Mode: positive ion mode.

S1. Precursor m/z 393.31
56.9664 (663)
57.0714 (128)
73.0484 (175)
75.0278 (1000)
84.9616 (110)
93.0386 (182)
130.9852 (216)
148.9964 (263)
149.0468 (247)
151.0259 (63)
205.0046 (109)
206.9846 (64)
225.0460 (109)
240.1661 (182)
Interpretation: Reads as siloxane background ion. A better scan would help confirm this. Elutes at 119 s.

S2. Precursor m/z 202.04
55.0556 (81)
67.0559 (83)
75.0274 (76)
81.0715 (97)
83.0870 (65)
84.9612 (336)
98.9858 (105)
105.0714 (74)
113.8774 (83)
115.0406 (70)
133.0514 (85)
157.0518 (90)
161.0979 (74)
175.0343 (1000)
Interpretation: Reads as inorganic or metal-containing ion. A better scan would help confirm this. Elutes at 303 s.

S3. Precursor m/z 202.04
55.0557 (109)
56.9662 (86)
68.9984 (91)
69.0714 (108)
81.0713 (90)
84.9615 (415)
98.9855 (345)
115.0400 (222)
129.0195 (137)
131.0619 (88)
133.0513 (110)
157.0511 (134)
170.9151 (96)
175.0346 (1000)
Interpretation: Reads as inorganic or metal-containing ion. A better scan would help confirm this. Elutes at 326 s.

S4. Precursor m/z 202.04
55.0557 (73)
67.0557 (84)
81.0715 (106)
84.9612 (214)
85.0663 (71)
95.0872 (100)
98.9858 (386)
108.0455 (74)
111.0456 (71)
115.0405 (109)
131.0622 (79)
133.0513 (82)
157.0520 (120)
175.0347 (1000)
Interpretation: Reads as inorganic or metal-containing ion. A better scan would help confirm this. Elutes at 363 s.

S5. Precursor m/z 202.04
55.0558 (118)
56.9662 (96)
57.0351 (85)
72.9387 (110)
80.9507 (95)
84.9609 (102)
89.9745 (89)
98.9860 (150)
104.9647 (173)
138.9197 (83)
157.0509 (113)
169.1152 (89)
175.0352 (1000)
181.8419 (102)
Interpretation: Reads as inorganic or metal-containing ion. A better scan would help confirm this. Elutes at 448 s.

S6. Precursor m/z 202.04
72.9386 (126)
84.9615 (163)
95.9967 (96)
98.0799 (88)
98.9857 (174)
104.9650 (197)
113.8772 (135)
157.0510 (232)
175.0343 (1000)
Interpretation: Reads as inorganic or metal-containing ion. A better scan would help confirm this. Elutes at 489 s.

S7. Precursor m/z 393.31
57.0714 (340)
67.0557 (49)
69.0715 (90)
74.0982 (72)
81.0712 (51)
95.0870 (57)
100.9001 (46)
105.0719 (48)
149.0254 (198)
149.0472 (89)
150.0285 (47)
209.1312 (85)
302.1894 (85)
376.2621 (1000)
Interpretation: Reads as siloxane background ion. A better scan would help confirm this. Elutes at 845 s.

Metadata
Organisms in the study include: Bacteria, Fungi
MS platform: Q Exactive Plus
Material: building material coupon swab
Setting: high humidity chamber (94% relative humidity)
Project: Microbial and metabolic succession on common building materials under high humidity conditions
Keywords: metabolomics, built environment
